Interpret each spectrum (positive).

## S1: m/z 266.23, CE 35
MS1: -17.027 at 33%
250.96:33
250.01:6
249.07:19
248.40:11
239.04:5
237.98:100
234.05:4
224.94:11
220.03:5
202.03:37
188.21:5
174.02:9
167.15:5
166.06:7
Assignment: Tentative composition C13H32NO4+. This spectrum alone may not be enough to confirm it. Retention 20.2 min.

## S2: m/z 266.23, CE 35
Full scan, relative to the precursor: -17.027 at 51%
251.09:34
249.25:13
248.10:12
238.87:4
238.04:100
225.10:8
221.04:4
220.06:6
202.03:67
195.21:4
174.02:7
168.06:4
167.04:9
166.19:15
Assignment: Tentative composition C13H32NO4+. This spectrum alone may not be enough to confirm it. Retention 17.0 min.

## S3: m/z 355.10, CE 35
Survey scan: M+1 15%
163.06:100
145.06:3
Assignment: Tentative composition C16H19O9+. This spectrum alone may not be enough to confirm it. Retention 16.7 min.

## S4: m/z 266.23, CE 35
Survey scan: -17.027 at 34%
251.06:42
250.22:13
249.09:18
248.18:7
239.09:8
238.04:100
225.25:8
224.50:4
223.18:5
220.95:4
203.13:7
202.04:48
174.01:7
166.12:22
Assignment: Tentative composition C13H32NO4+. This spectrum alone may not be enough to confirm it. Retention 18.0 min.

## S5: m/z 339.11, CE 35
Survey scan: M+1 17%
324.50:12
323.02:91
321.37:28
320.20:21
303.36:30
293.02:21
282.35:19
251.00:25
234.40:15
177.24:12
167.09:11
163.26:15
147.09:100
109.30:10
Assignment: Tentative composition C16H19O8+. This spectrum alone may not be enough to confirm it. Retention 18.4 min.

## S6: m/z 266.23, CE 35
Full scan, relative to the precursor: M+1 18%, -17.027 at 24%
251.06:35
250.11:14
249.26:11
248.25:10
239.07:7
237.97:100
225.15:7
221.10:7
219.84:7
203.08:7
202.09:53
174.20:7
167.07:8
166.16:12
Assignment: Tentative composition C13H32NO4+. This spectrum alone may not be enough to confirm it. Retention 17.9 min.

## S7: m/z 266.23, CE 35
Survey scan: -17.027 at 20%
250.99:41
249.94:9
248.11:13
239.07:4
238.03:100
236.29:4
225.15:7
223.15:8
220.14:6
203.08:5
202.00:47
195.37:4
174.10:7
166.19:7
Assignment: Tentative composition C13H32NO4+. This spectrum alone may not be enough to confirm it. Retention 17.5 min.

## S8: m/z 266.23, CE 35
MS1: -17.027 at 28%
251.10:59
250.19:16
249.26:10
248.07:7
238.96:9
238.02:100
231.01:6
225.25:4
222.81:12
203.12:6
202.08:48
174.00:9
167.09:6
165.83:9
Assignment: Tentative composition C13H32NO4+. This spectrum alone may not be enough to confirm it. Retention 20.1 min.

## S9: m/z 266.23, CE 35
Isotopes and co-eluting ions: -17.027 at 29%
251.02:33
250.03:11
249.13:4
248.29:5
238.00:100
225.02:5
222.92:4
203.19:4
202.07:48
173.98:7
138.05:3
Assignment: Tentative composition C13H32NO4+. This spectrum alone may not be enough to confirm it. Retention 19.8 min.

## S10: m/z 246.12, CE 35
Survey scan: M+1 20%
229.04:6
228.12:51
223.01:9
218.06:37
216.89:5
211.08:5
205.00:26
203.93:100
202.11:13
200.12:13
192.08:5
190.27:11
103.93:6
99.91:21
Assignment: Tentative composition C13H16N3O2+. This spectrum alone may not be enough to confirm it. Retention 17.0 min.

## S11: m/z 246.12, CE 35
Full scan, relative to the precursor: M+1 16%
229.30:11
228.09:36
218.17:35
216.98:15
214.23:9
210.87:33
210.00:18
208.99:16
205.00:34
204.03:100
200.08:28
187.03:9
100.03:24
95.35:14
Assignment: Tentative composition C13H16N3O2+. This spectrum alone may not be enough to confirm it. Retention 17.1 min.

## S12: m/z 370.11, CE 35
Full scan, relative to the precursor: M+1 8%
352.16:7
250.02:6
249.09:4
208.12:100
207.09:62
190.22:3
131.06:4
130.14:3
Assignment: Tentative composition C16H20NO9+. This spectrum alone may not be enough to confirm it. Retention 19.6 min.

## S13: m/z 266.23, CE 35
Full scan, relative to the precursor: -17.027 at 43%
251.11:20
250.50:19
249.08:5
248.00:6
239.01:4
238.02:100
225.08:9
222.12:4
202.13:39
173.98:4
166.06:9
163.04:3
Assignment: Tentative composition C13H32NO4+. This spectrum alone may not be enough to confirm it. Retention 19.8 min.

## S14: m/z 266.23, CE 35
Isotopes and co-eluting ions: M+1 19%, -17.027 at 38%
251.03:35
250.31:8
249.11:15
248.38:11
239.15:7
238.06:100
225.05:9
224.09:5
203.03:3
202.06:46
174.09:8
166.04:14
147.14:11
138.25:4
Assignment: Tentative composition C13H32NO4+. This spectrum alone may not be enough to confirm it. Retention 18.1 min.

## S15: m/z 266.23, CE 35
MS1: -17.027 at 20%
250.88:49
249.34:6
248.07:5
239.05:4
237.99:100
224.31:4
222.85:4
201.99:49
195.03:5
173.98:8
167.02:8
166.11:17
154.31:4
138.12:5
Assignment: Tentative composition C13H32NO4+. This spectrum alone may not be enough to confirm it. Retention 17.9 min.

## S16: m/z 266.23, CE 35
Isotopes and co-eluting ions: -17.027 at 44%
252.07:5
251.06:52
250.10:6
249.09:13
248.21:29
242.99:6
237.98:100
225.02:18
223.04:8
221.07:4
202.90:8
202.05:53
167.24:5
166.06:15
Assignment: Tentative composition C13H32NO4+. This spectrum alone may not be enough to confirm it. Retention 16.8 min.

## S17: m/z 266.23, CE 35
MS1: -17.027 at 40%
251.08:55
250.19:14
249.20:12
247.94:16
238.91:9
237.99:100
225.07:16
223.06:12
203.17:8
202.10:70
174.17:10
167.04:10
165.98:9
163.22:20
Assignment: Tentative composition C13H32NO4+. This spectrum alone may not be enough to confirm it. Retention 19.9 min.

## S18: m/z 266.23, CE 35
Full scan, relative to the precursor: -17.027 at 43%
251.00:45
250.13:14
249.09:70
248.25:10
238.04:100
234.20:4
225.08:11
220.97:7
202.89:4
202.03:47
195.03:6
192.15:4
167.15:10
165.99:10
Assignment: Tentative composition C13H32NO4+. This spectrum alone may not be enough to confirm it. Retention 18.1 min.

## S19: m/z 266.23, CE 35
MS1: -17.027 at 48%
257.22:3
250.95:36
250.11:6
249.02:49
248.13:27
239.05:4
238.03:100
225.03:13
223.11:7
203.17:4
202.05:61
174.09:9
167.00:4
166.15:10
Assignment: Tentative composition C13H32NO4+. This spectrum alone may not be enough to confirm it. Retention 16.9 min.

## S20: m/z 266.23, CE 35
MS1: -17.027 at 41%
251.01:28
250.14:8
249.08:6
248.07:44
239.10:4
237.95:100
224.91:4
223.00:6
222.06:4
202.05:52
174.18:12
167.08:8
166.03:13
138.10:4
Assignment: Tentative composition C13H32NO4+. This spectrum alone may not be enough to confirm it. Retention 16.9 min.

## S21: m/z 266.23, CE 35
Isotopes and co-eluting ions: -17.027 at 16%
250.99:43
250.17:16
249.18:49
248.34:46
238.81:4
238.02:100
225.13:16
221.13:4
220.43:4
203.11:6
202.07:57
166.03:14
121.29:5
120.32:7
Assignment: Tentative composition C13H32NO4+. This spectrum alone may not be enough to confirm it. Retention 17.9 min.

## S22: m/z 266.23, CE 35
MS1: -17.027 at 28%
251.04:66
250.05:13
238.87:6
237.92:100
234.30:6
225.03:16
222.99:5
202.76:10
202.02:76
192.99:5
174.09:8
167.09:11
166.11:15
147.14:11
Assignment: Tentative composition C13H32NO4+. This spectrum alone may not be enough to confirm it. Retention 20.3 min.

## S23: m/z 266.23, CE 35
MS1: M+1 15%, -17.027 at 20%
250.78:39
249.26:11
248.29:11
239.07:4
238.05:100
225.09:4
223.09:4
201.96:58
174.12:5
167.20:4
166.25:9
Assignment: Tentative composition C13H32NO4+. This spectrum alone may not be enough to confirm it. Retention 18.1 min.

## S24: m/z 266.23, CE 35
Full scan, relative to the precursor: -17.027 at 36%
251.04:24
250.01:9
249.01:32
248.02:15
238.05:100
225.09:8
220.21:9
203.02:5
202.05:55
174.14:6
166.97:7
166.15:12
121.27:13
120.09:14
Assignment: Tentative composition C13H32NO4+. This spectrum alone may not be enough to confirm it. Retention 17.8 min.

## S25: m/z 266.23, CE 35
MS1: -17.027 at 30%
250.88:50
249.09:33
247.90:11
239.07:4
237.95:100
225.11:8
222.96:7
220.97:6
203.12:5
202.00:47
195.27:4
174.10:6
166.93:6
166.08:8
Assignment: Tentative composition C13H32NO4+. This spectrum alone may not be enough to confirm it. Retention 20.2 min.

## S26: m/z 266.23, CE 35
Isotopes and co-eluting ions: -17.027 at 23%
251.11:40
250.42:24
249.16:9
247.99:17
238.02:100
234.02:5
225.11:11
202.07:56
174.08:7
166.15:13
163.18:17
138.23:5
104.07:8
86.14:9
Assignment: Tentative composition C13H32NO4+. This spectrum alone may not be enough to confirm it. Retention 19.8 min.

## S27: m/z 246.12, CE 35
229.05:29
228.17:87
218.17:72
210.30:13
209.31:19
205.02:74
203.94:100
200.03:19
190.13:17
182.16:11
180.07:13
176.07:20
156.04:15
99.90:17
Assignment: Tentative composition C13H16N3O2+. This spectrum alone may not be enough to confirm it. Retention 17.0 min.

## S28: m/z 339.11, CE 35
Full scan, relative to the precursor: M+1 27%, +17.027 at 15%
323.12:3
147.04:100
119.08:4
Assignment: Tentative composition C16H19O8+. This spectrum alone may not be enough to confirm it. Retention 18.4 min.

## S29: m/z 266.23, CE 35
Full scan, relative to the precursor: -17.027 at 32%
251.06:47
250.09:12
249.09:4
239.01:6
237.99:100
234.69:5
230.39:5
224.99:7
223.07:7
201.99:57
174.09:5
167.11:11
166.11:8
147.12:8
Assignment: Tentative composition C13H32NO4+. This spectrum alone may not be enough to confirm it. Retention 20.4 min.
